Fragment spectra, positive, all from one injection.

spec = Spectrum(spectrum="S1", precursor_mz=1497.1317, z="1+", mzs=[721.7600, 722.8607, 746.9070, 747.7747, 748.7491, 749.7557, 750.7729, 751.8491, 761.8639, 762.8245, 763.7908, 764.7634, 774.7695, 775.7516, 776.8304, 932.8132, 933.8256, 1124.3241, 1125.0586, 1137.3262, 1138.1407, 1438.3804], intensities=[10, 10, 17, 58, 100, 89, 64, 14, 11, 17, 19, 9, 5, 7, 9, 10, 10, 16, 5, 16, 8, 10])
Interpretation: Ion formula probably C82H164NO17P2+. A better scan would help confirm this. Much of the strong signal is not assigned to this ion. Observed at 57.5 min.

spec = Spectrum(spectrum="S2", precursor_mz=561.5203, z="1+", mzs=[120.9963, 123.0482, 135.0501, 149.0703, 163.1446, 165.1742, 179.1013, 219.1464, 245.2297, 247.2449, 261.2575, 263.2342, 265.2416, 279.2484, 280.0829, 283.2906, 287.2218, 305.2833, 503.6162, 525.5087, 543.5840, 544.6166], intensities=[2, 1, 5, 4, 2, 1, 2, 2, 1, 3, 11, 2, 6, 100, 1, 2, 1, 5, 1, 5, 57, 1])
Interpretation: Ion formula probably C37H69O3+. A better scan would help confirm this. Much of the strong signal is not assigned to this ion. Observed at 57.8 min.

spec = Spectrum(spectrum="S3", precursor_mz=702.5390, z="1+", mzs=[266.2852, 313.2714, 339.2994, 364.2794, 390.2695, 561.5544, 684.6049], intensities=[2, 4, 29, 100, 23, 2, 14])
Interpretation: Ion formula C39H77NO7P+; adduct and structure open. A better scan would help confirm this. Observed at 57.6 min.

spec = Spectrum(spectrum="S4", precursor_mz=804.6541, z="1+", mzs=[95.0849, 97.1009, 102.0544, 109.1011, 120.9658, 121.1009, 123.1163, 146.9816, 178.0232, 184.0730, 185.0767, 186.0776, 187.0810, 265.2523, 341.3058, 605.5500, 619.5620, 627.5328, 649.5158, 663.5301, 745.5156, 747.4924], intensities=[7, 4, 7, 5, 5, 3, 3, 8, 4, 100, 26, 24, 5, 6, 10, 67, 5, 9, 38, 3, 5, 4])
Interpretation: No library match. Formula: undetermined. Small ions: 102.0544 C4H8NO2+, 95.0849 C7H11+. Observed at 57.5 min.

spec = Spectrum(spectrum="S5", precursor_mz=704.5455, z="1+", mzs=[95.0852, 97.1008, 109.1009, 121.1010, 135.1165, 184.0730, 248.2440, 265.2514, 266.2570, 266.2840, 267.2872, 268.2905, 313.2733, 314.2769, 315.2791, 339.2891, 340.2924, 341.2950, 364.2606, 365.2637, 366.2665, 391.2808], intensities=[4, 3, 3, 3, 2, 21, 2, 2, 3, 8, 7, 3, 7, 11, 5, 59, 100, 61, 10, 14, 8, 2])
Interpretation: Ion formula probably C39H77NO7P+. The selected precursor is its M+2 isotope peak. Observed at 57.7 min.

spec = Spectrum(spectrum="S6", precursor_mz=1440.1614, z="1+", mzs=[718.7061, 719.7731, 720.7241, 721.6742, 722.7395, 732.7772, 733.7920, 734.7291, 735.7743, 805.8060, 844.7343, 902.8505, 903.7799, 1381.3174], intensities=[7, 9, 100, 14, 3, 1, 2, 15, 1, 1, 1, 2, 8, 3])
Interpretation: Ion formula probably C80H165N2O14P2+. Another ion of the same compound would help confirm this. Much of the strong signal is not assigned to this ion. Observed at 57.3 min.

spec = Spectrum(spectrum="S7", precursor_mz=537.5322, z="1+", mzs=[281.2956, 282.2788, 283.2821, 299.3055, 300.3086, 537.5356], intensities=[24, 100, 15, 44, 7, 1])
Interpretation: Tentatively N-[2-(hexadecanoylamino)ethyl]hexadecanamide, CCCCCCCCCCCCCCCC(=O)NCCNC(=O)CCCCCCCCCCCCCCC or a related isomer (C34H68N2O2, [M+H]+). Observed at 57.4 min.
Chance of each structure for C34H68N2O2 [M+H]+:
  N-[2-(hexadecanoylamino)ethyl]hexadecanamide, CCCCCCCCCCCCCCCC(=O)NCCNC(=O)CCCCCCCCCCCCCCC 0.68
  other 0.32
Peak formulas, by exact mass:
  m/z 281.2956 C18H37N2+
  m/z 282.2788 C18H36NO+
  m/z 299.3055 C18H39N2O+
  m/z 537.5356 C34H69N2O2+ precursor

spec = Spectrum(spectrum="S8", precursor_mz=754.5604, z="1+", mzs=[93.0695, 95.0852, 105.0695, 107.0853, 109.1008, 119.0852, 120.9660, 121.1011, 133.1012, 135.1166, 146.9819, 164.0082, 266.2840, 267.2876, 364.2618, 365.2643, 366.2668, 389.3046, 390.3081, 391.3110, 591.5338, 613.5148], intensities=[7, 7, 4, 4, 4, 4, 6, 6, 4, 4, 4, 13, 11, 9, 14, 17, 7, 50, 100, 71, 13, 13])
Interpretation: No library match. Formula: undetermined. Small ions: 121.1011 C9H13+, 95.0852 C7H11+, 93.0695 C7H9+. Observed at 57.5 min.

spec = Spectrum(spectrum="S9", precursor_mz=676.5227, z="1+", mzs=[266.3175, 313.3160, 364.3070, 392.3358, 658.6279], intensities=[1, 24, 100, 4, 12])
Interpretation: Ion formula C37H75NO7P+; adduct and structure open. A better scan would help confirm this. Observed at 57.5 min.

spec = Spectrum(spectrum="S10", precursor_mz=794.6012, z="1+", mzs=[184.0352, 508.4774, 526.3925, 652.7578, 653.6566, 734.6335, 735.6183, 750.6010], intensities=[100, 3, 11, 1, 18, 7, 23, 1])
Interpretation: Ion formula probably C46H85NO7P+. Observed at 57.7 min.

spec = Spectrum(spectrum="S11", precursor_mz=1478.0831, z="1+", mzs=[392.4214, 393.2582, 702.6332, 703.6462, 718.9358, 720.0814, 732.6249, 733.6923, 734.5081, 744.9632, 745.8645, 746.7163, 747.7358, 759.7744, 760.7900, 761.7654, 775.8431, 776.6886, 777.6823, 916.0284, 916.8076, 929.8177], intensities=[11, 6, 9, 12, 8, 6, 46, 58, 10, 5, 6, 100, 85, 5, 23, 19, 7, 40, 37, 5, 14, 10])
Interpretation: Ion formula probably C82H156N2NaO14P2+. Another ion of the same compound would help confirm this. Much of the strong signal is not assigned to this ion. Observed at 57.7 min.

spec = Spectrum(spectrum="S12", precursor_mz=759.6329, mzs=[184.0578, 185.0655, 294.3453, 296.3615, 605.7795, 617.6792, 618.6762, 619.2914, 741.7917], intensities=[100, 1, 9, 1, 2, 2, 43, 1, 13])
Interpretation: Ion formula probably C43H88N2O6P+. A better scan would help confirm this. Much of the strong signal is not assigned to this ion. Observed at 57.9 min.

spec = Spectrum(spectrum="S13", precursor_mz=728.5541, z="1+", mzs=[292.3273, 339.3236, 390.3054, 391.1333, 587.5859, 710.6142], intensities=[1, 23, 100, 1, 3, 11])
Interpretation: Ion formula probably C41H79NO7P+. Observed at 57.9 min.

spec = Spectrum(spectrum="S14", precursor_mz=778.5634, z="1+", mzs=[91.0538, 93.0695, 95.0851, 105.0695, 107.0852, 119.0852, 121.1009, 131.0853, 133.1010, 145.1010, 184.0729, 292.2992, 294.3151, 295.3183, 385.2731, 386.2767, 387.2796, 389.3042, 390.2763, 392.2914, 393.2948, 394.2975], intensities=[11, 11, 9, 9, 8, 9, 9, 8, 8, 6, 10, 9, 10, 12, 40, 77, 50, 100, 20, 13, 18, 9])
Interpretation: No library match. Formula: undetermined. Small ions: 145.1010 C11H13+, 133.1010 C10H13+, 131.0853 C10H11+, 121.1009 C9H13+, 119.0852 C9H11+, 107.0852 C8H11+, 105.0695 C8H9+, 95.0851 C7H11+, 93.0695 C7H9+, 91.0538 C7H7+. Observed at 57.7 min.

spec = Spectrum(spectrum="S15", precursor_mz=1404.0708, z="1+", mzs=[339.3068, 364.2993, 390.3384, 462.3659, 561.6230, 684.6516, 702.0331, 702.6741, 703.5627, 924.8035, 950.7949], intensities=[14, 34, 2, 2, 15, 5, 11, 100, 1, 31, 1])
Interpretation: Ion formula probably C78H153N2O14P2+. Another ion of the same compound would help confirm this. Much of the strong signal is not assigned to this ion. Observed at 57.7 min.

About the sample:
Species: Homo sapiens
Instrument: LTQ Orbitrap Velos
Time: 7 hours
Treatment: MERS-CoV delta35 mutant infection
Material: Calu-3 2B4 cells
Method: lipidomics, positive mode
Study: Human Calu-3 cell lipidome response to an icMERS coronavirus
